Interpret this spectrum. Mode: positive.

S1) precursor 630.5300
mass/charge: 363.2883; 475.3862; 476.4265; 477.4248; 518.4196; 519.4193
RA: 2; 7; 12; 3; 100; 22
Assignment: Likely inorganic or metal-containing ion. This scan alone may not settle the call. Elutes at 1987 s.

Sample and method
Species: Homo sapiens
MS platform: LTQ Orbitrap Velos
Study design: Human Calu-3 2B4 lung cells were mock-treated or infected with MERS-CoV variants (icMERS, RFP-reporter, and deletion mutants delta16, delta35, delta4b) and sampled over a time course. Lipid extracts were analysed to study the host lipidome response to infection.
Time: 7 hours
Method: lipidomics, positive mode
Material: Calu-3 2B4 cells
Treatment: icMERS-CoV infection
Data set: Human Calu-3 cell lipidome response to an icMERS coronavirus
